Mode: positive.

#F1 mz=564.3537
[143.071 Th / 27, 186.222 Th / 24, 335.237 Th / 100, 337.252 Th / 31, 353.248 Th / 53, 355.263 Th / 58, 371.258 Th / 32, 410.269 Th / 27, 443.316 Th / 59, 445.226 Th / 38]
Likely formula C31H49NO8 ([M+H]+, ion C31H50NO8+). This scan alone may not settle the call. Estimated probability 0.76. Retention time: 11.0 min.
Peak formulas, by exact mass: 186.222 C12H28N+ | 337.252 C24H33O+ | 353.248 C24H33O2+ | 355.263 C24H35O2+ | 371.258 C24H35O3+ | 410.269 C23H38O6+• | 443.316 C28H43O4+

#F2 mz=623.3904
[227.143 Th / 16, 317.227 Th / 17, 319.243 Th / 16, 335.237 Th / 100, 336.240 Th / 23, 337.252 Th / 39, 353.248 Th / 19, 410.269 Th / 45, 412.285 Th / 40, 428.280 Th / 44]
Likely formula C33H51NO9 ([M+NH4]+, ion C33H55N2O9+). Estimated probability 0.81. Retention time: 11.0 min.
Peak formulas, by exact mass: 227.143 C16H19O+ | 317.227 C24H29+ | 319.243 C24H31+ | 335.237 C24H31O+ | 337.252 C24H33O+ | 353.248 C24H33O2+ | 410.269 C23H38O6+• | 412.285 C26H38NO3+ | 428.280 C26H38NO4+

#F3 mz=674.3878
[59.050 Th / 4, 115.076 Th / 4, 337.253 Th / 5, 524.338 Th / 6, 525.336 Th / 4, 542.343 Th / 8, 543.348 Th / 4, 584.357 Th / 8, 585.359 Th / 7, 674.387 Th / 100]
Small ions: 115.076 C6H11O2+, 59.050 C3H7O+. Retention time: 11.0 min.

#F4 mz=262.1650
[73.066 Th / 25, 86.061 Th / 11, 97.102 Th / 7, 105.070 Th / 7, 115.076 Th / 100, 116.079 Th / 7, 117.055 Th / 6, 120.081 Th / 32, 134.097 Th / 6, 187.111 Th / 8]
Ion formula probably C12H24NO5+. Estimated probability 0.89. Retention time: 11.1 min.
Peak formulas, by exact mass: 73.066 C4H9O+ | 97.102 C7H13+ | 105.070 C8H9+ | 115.076 C6H11O2+ | 117.055 C5H9O3+

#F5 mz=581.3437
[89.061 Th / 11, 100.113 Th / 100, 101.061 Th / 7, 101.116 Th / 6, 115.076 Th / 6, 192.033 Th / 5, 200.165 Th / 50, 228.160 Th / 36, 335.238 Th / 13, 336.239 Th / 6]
Small ions: 101.061 C5H9O2+, 100.113 C6H14N+, 89.061 C4H9O2+. Retention time: 11.1 min.

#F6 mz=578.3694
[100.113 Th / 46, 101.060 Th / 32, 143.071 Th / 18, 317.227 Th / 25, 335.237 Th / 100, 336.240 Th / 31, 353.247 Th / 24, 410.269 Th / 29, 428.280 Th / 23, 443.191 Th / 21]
Likely formula C32H51NO8 ([M+H]+, ion C32H52NO8+). Estimated probability 0.82. Retention time: 11.1 min.
Peak formulas, by exact mass: 100.113 C6H14N+ | 101.060 C5H9O2+ | 317.227 C24H29+ | 353.247 C24H33O2+ | 410.269 C23H38O6+• | 428.280 C26H38NO4+

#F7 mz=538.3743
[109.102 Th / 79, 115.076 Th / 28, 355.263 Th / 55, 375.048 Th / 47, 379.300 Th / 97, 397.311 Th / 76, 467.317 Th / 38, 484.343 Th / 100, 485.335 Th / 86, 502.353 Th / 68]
Precursor loses 2 H2O to 502.353, 3 H2O to 484.343. Small ions: 109.102 C8H13+. Retention time: 11.1 min.

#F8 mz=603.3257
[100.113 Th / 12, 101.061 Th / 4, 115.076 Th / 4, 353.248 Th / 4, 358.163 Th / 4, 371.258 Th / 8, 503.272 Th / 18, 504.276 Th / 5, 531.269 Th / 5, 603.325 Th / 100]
Small ions: 101.061 C5H9O2+, 100.113 C6H14N+. Retention time: 11.1 min.

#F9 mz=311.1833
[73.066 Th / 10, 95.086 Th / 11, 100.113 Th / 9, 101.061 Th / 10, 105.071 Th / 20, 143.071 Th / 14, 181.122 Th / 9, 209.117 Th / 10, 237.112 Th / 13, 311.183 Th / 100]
Small ions: 105.071 C8H9+, 101.061 C5H9O2+, 100.113 C6H14N+, 95.086 C7H11+, 73.066 C4H9O+. Retention time: 11.1 min.

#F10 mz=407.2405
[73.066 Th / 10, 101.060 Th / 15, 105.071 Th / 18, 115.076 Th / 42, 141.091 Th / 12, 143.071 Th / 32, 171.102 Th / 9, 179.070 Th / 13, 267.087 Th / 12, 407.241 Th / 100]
Small ions: 105.071 C8H9+, 101.060 C5H9O2+, 73.066 C4H9O+. Retention time: 11.1 min.

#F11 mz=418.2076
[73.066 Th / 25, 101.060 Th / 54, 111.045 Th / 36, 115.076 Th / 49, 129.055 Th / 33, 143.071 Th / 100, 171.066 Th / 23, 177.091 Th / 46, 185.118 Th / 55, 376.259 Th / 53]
Tentative formulas, best first: C19H32NO9+ (score 0.58, explains 86%). Under C19H32NO9+: fragment formulas: 185.118 C10H17O3+, 177.091 C11H13O2+, 171.066 C8H11O4+, 129.055 C6H9O3+, 115.076 C6H11O2+, 111.045 C6H7O2+, 101.060 C5H9O2+, 73.066 C4H9O+. Retention time: 11.1 min.

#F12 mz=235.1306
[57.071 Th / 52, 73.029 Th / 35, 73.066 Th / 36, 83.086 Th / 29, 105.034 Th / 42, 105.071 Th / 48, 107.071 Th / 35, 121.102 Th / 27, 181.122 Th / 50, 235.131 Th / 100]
Likely formula C12H20O3 ([M+Na]+, ion C12H20NaO3+). Another ion of the same compound would help confirm this. Estimated probability 0.88. Retention time: 11.1 min.
Peak formulas, by exact mass: 57.071 C4H9+ | 73.029 C3H5O2+ | 73.066 C4H9O+ | 83.086 C6H11+ | 105.034 C7H5O+ | 105.071 C8H9+ | 107.071 C4H11O3+ | 121.102 C9H13+ | 181.122 C11H17O2+ | 235.131 C12H20NaO3+ (precursor)

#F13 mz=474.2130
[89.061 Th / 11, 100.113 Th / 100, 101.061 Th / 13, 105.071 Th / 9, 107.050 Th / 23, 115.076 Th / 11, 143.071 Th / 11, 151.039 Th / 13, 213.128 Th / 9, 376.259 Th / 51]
Likely formula C25H31NO8 ([M+H]+, ion C25H32NO8+). This scan alone may not settle the call. Estimated probability 0.70. Retention time: 11.1 min.
Peak formulas, by exact mass: 89.061 C4H9O2+ | 100.113 C6H14N+ | 101.061 C5H9O2+ | 105.071 C8H9+ | 107.050 C7H7O+ | 115.076 C6H11O2+ | 151.039 C8H7O3+ | 213.128 C15H17O+

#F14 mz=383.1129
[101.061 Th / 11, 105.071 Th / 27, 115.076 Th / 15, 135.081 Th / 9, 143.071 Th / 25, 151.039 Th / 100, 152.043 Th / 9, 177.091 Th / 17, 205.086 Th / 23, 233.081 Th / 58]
Likely formula C21H18O7 ([M+H]+, ion C21H19O7+). Estimated probability 0.82. Retention time: 11.1 min.
Peak formulas, by exact mass: 101.061 C5H9O2+ | 105.071 C8H9+ | 115.076 C6H11O2+ | 135.081 C9H11O+ | 151.039 C8H7O3+ | 177.091 C11H13O2+ | 205.086 C12H13O3+ | 233.081 C13H13O4+
Structure candidates, most likely first: mitorubrin, CC=CC1=CC2=CC(=O)C(C)(OC(=O)c3c(C)cc(O)cc3O)C(=O)C2=CO1 as [M+H]+, p=0.31 | Talaraculone F, Cc1cc(O)cc(O)c1C(=O)OC1C2=COC(C=CCO)=CC2=CC(=O)C1(C)O as [M+H-H2O]+, p=0.06 | Purpurquinone C, CC=CC1=CC2=CC(=O)C(C)(OC(=O)c3c(C)cc(O)cc3O)C(=O)C2(O)CO1 as [M+H-H2O]+, p=0.05 | other, p=0.58

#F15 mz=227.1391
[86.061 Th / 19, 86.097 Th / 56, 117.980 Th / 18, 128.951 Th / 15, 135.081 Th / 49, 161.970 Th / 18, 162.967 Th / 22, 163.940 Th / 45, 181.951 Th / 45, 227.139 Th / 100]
Likely formula C11H18N2O3 ([M+H]+, ion C11H19N2O3+). Retention time: 11.1 min.

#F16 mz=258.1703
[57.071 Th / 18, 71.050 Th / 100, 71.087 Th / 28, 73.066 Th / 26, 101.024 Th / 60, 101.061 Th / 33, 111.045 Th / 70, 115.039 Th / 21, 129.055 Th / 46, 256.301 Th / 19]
Likely formula C13H23NO4 ([M+H]+, ion C13H24NO4+). Estimated probability 0.73. Retention time: 11.1 min.
Peak formulas, by exact mass: 57.071 C4H9+ | 71.050 C4H7O+ | 71.087 C5H11+ | 73.066 C4H9O+ | 101.024 C4H5O3+ | 101.061 C5H9O2+ | 111.045 C6H7O2+ | 115.039 C5H7O3+ | 129.055 C6H9O3+

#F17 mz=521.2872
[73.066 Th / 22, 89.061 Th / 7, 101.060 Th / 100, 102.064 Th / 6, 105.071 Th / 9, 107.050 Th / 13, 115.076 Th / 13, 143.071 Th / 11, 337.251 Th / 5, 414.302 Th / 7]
Ion formula probably C27H41N2O8+. Another ion of the same compound would help confirm this. Estimated probability 0.66. Retention time: 11.1 min.
Peak formulas, by exact mass: 73.066 C4H9O+ | 101.060 C5H9O2+ | 105.071 C8H9+ | 107.050 C7H7O+ | 115.076 C6H11O2+ | 337.251 C19H33N2O3+ | 414.302 C26H40NO3+

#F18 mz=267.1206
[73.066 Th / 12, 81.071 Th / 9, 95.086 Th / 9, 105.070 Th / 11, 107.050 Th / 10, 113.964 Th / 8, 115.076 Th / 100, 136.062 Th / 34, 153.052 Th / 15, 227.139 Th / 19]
Ion formula probably C12H20NaO5+. The call may need more than this one scan. Estimated probability 0.64. Retention time: 11.1 min.
Peak formulas, by exact mass: 73.066 C4H9O+ | 81.071 C6H9+ | 95.086 C7H11+ | 105.070 C8H9+ | 107.050 C7H7O+ | 115.076 C6H11O2+ | 153.052 C6H10NaO3+

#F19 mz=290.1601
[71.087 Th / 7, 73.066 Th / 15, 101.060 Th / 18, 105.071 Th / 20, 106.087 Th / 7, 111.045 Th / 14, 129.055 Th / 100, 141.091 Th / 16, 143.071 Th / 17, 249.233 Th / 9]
Likely formula C13H20O6 ([M+NH4]+, ion C13H24NO6+). Estimated probability 0.82. Retention time: 11.1 min.
Peak formulas, by exact mass: 71.087 C5H11+ | 73.066 C4H9O+ | 101.060 C5H9O2+ | 105.071 C8H9+ | 111.045 C6H7O2+ | 129.055 C6H9O3+ | 141.091 C8H13O2+

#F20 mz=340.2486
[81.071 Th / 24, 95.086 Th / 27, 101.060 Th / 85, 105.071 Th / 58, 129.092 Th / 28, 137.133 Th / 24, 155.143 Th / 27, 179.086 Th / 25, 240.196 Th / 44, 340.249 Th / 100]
Ion formula probably C19H34NO4+. Estimated probability 0.77. Retention time: 11.2 min.
Peak formulas, by exact mass: 81.071 C6H9+ | 95.086 C7H11+ | 101.060 C5H9O2+ | 105.071 C8H9+ | 129.092 C7H13O2+ | 137.133 C10H17+ | 155.143 C10H19O+ | 179.086 C14H11+ | 240.196 C14H26NO2+ | 340.249 C19H34NO4+ (precursor)

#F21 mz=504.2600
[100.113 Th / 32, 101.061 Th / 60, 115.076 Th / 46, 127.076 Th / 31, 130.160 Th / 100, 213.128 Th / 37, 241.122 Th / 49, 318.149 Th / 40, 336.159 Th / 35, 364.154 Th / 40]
Likely formula C27H37NO8 ([M+H]+, ion C27H38NO8+). Estimated probability 0.89. Retention time: 11.2 min.
Peak formulas, by exact mass: 100.113 C6H14N+ | 101.061 C5H9O2+ | 115.076 C6H11O2+ | 127.076 C7H11O2+ | 130.160 C8H20N+ | 213.128 C15H17O+ | 241.122 C16H17O2+ | 318.149 C18H22O5+• | 336.159 C18H24O6+• | 364.154 C19H24O7+•

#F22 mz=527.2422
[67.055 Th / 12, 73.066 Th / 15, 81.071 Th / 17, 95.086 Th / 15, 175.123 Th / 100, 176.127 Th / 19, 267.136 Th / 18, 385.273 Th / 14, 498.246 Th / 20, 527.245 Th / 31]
Small ions: 95.086 C7H11+, 81.071 C6H9+, 73.066 C4H9O+, 67.055 C5H7+. Retention time: 11.2 min.

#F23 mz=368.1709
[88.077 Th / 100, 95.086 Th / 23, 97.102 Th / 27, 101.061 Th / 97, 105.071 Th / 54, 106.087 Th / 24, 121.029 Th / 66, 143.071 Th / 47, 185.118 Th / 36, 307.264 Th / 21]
Tentative formulas, best first: C18H26NO7+ (score 0.58, explains 96%). Under C18H26NO7+: fragments: 185.118 C10H17O3+, 121.029 C7H5O2+, 105.071 C8H9+, 101.061 C5H9O2+, 97.102 C7H13+, 95.086 C7H11+. Retention time: 11.2 min.

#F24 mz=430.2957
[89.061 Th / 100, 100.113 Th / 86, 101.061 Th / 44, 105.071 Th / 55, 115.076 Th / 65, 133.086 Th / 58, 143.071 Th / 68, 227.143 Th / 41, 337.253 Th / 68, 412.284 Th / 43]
[M+H-2H2O]+ of C26H43NO6; a weak lead is glycocholic acid, CC(CCC(=O)NCC(=O)O)C1CCC2C3C(O)CC4CC(O)CCC4(C)C3CC(O)C12C or something close to it. Class: Steroids and steroid derivatives. Estimated probability 0.53. Retention time: 11.2 min.
Peak formulas, by exact mass: 100.113 C6H14N+ | 101.061 C5H9O2+ | 105.071 C8H9+ | 115.076 C6H11O2+ | 227.143 C16H19O+ | 337.253 C24H33O+ | 412.284 C26H38NO3+

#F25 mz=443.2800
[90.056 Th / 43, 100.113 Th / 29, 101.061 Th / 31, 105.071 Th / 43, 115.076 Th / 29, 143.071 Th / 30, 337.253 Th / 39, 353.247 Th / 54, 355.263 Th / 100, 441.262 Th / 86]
Ion formula probably C27H39O5+. Estimated probability 0.54. Retention time: 11.2 min.
Peak formulas, by exact mass: 101.061 C5H9O2+ | 105.071 C8H9+ | 115.076 C6H11O2+ | 337.253 C24H33O+ | 353.247 C24H33O2+ | 355.263 C24H35O2+
Structure candidates for C27H42O7 [M+H-2H2O]+, most likely first: CC(=O)C(=O)OC1CCC2(C)C(C1)CC(O)C1C2CC(O)C2(C)C(C(C)CCC(=O)O)CCC12, p=0.22 | COC(=O)CCC(C)C1CCC2C3C(OC=O)CC4CC(O)CCC4(C)C3CC(OC=O)C12C, p=0.04 | other, p=0.74

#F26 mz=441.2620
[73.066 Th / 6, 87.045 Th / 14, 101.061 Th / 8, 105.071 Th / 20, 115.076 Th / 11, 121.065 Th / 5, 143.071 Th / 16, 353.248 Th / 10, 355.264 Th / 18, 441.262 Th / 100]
Precursor loses C3H2O3 to 355.264. Small ions: 105.071 C8H9+, 101.061 C5H9O2+, 87.045 C4H7O2+, 73.066 C4H9O+. Retention time: 11.2 min.

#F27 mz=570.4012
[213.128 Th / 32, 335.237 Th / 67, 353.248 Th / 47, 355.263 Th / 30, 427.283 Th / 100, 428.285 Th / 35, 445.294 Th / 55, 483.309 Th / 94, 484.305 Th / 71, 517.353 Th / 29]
No confident match or formula. Retention time: 11.2 min.

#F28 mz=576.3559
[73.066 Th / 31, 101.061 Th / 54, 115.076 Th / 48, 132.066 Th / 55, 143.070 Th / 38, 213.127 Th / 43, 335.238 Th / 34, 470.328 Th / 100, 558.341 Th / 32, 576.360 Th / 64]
Tentative formulas, best first: C32H50NO8+ (score 0.15, explains 95%). Small ions: 132.066 C5H10NO3+, 101.061 C5H9O2+, 73.066 C4H9O+. Retention time: 11.2 min.

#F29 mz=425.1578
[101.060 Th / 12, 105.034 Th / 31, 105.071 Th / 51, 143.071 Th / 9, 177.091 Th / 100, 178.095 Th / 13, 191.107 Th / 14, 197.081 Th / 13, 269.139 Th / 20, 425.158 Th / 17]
Likely formula C22H26O7 ([M+Na]+, ion C22H26NaO7+). Another ion of the same compound would help confirm this. Estimated probability 0.72. Retention time: 11.2 min.
Peak formulas, by exact mass: 101.060 C5H9O2+ | 105.034 C7H5O+ | 105.071 C8H9+ | 177.091 C11H13O2+ | 191.107 C12H15O2+ | 197.081 C10H13O4+ | 425.158 C22H26NaO7+ (precursor)

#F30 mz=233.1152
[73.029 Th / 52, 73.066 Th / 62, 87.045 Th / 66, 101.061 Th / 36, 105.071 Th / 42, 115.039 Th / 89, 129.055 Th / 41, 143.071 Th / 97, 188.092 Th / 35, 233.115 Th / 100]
Ion formula probably C12H18NaO3+. Another ion of the same compound would help confirm this. Estimated probability 0.77. Retention time: 11.3 min.
Peak formulas, by exact mass: 73.029 C3H5O2+ | 73.066 C4H9O+ | 87.045 C4H7O2+ | 101.061 C5H9O2+ | 105.071 C8H9+ | 115.039 C5H7O3+ | 129.055 C6H9O3+ | 233.115 C12H18NaO3+ (precursor)

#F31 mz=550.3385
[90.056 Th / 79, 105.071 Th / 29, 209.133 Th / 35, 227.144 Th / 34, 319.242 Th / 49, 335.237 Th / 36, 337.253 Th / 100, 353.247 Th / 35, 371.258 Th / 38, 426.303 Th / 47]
Small ions: 105.071 C8H9+, 90.056 C3H8NO2+. Retention time: 11.3 min.

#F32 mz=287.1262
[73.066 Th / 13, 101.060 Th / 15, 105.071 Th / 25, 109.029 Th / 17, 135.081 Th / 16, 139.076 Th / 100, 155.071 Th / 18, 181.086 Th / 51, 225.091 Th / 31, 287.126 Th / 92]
Tentative formulas, best first: C17H19O4+ (score 0.53, explains 93%). Under C17H19O4+: fragments: 225.091 C15H13O2+, 181.086 C10H13O3+, 155.071 C8H11O3+, 139.076 C8H11O2+, 135.081 C9H11O+, 109.029 C6H5O2+, 105.071 C8H9+, 101.060 C5H9O2+, 73.066 C4H9O+. Retention time: 11.3 min.

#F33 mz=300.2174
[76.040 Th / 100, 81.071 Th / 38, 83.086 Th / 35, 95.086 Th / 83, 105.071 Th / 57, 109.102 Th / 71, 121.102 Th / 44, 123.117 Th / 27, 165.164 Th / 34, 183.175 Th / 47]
A weak lead: FA 14:1;O amide of glycine, C16H29NO4, [M+H]+. Estimated probability 0.71. Retention time: 11.3 min.
Peak formulas, by exact mass: 76.040 C2H6NO2+ | 81.071 C6H9+ | 83.086 C6H11+ | 95.086 C7H11+ | 105.071 C8H9+ | 109.102 C8H13+ | 121.102 C9H13+ | 123.117 C9H15+ | 165.164 C12H21+ | 183.175 C12H23O+

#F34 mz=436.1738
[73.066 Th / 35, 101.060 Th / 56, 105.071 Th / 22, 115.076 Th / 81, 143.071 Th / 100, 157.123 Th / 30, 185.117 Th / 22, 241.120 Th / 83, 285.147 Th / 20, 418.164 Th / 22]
Tentative formulas, best first: C17H30N3O8S+ (score 0.45, explains 100%); C18H31NO9P+ (score 0.42, explains 97%); C20H26N3O8+ (score 0.12, explains 93%). Precursor loses H2O to 418.164. Small ions: 105.071 C8H9+, 101.060 C5H9O2+, 73.066 C4H9O+. Retention time: 11.3 min.

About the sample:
Organism or sample type: Fusarium fujikuroi
Mass spectrometer: Q Exactive
Study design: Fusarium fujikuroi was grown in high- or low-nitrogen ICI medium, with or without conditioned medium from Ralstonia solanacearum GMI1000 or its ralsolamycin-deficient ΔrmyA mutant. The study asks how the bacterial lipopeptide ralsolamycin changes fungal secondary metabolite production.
Run details: treatment: conditioned medium of R. solanacearum ΔrmyA mutant (no ralsolamycin); medium: high-nitrogen ICI medium (60 mM NH4NO3); material: culture extract
Study: Fusarium
Keywords: Co-Culture 10% ICI 100% ICI
MassIVE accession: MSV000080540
